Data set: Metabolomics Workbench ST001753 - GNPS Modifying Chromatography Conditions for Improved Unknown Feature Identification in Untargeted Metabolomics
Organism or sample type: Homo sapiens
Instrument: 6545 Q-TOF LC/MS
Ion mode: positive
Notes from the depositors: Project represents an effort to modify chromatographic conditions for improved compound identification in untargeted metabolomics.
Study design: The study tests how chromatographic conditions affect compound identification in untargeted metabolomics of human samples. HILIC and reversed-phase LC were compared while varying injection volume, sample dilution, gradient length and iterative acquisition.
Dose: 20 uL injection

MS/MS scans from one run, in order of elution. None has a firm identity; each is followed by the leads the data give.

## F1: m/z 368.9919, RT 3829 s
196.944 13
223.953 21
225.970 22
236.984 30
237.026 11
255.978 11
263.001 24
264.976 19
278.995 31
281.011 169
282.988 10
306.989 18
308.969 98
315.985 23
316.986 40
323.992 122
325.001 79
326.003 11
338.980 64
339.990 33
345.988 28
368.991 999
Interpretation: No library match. Formula: undetermined. Neutral losses: CH2O to 338.980, CO2 to 325.001, C2H4O2 to 308.969.

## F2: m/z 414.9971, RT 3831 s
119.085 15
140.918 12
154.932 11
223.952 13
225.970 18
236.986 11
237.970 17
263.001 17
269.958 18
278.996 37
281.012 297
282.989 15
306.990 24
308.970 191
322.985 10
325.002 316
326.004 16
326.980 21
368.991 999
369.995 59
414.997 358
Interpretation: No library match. Candidate ion formulas, none certain: C15H16BrN2O5S+ 0.08. Neutral losses: CH2O2 to 368.991.

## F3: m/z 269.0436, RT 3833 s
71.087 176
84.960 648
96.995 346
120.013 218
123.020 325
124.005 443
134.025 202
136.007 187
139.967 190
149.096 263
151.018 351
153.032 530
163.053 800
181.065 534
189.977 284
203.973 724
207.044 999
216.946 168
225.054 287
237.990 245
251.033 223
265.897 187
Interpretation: Ion formula probably C15H9O5+. Much of the strong signal is not assigned to this ion.

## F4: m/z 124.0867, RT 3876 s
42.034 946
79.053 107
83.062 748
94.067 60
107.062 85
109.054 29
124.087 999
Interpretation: Composition C6H10N3+; not identified further. This scan alone may not settle the call.
Peak formulas, by exact mass: 42.034 C2H4N+ loss of C4H6N2; 124.087 precursor

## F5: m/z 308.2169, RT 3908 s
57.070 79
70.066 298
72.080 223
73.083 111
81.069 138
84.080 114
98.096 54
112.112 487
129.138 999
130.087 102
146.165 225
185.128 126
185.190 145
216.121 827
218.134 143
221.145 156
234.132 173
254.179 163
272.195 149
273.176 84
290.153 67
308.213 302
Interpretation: Ion formula probably C13H30N3O5+.
Peak formulas, by exact mass: 57.070 C4H9+; 70.066 C4H8N+; 72.080 C4H10N+; 81.069 C6H9+; 84.080 C5H10N+; 98.096 C6H12N+; 112.112 C7H14N+; 129.138 C7H17N2+; 146.165 C7H20N3+; 185.190 C12H25O+; 234.132 C10H20NO5+ loss of C3H10N2; 272.195 C13H26N3O3+ loss of 2 H2O

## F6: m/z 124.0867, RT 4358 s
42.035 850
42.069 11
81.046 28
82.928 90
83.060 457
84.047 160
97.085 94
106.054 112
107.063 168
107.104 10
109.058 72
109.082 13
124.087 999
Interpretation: Composition C6H10N3+; not identified further. This scan alone may not settle the call.

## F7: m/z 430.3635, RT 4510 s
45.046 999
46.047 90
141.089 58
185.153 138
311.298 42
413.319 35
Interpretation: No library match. Candidate ion formulas, none certain: C23H48N3O4+ 0.37.

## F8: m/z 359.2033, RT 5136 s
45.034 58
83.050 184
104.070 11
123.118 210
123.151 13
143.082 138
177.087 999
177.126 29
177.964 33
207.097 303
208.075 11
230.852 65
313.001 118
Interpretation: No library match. Formula: undetermined. Low-mass fragments fit 83.050 C5H7O+, 45.034 C2H5O+.

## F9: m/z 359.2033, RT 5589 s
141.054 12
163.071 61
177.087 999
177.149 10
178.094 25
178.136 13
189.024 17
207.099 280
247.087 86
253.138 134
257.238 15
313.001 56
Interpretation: Composition C14H27N6O5+; not identified further. Likely class: Organonitrogen compounds.
Chance of each structure for C14H28N6O6 [M+H-H2O]+: COCN(CO)c1nc(N(COC)COC)nc(N(COC)COC)n1: 0.30; not listed: 0.70
Peak formulas, by exact mass: 163.071 C5H11N2O4+; 177.087 C6H13N2O4+; 207.099 C10H13N3O2+•

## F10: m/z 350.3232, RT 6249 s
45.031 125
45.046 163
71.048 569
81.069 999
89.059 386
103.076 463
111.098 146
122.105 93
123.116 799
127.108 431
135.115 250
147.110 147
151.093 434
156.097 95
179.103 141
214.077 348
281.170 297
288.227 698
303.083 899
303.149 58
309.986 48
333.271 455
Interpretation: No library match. Formula: undetermined. Low-mass fragments fit 123.116 C9H15+, 103.076 C5H11O2+, 89.059 C4H9O2+. Possible markers: 89.059 (polyethylene glycol unit).

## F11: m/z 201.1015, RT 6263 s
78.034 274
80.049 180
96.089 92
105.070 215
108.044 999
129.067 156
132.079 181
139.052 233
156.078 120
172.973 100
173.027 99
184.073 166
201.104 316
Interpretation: Tentatively 4,4`-Oxydianiline, Nc1ccc(Oc2ccc(N)cc2)cc1 or a related isomer (C12H12N2O, [M+H]+). Likely class: Benzene and substituted derivatives.
Chance of each structure for C12H12N2O [M+H]+: 4,4`-Oxydianiline, Nc1ccc(Oc2ccc(N)cc2)cc1: 0.39; not listed: 0.61
Peak formulas, by exact mass: 78.034 C5H4N+; 80.049 C5H6N+; 105.070 C8H9+ loss of C4H4N2O; 108.044 C6H6NO+ loss of C6H7N; 201.104 precursor

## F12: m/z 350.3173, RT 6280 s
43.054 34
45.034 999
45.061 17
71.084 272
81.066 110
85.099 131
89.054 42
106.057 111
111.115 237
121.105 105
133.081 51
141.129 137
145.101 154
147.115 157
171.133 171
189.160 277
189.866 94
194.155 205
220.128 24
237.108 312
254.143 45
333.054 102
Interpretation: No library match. Formula: undetermined. Low-mass fragments fit 145.101 C11H13+, 45.034 C2H5O+.

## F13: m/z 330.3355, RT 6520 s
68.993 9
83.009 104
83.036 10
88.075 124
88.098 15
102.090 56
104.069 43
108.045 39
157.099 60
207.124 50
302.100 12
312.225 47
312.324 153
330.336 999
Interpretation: C20H44NO2+; most likely C20H43NO2 as [M+H]+. No structure assigned.

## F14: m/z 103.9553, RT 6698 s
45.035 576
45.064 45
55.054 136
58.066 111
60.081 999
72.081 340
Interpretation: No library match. Formula: undetermined.

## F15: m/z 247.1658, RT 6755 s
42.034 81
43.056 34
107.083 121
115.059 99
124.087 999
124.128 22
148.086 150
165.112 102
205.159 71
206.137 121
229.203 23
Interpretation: Ion formula probably C12H19N6+. This ion alone may not settle the call.
Peak formulas, by exact mass: 42.034 C2H4N+; 124.087 C6H10N3+; 148.086 C8H10N3+ loss of C4H9N3

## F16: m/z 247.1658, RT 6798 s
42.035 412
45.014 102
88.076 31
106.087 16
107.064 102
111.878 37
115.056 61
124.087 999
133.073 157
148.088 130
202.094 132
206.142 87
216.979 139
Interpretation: Ion formula probably C12H19N6+. This ion alone may not settle the call.
Peak formulas, by exact mass: 42.035 C2H4N+; 124.087 C6H10N3+

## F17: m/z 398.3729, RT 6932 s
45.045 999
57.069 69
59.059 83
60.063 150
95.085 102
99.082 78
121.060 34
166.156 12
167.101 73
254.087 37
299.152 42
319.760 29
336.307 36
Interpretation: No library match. Candidate ion formulas, none certain: C23H48N3O2+ 0.21. Low-mass fragments fit 95.085 C7H11+, 59.059 C2H7N2+.

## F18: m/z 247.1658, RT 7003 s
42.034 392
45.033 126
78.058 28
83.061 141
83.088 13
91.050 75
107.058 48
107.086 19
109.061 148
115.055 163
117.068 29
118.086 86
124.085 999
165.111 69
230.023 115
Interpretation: Composition C12H19N6+; not identified further. This scan alone may not settle the call. Much of the strong signal is not assigned to this ion.

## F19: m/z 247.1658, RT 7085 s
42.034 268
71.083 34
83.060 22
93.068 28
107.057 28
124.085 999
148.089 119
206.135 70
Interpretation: Composition C12H19N6+; not identified further. This ion alone may not settle the call. Much of the strong signal is not assigned to this ion.

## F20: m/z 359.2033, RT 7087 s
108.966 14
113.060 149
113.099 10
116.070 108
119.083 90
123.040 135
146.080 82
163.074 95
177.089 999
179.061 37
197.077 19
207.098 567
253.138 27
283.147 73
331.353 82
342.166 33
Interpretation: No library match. Formula: undetermined. Low-mass fragments fit 116.070 C5H10NO2+, 113.060 C6H9O2+.

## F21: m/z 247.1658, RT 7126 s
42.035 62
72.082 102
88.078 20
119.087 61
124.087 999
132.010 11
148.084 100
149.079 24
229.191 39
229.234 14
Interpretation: Ion formula probably C12H19N6+. This ion alone may not settle the call.
Peak formulas, by exact mass: 42.035 C2H4N+; 124.087 C6H10N3+
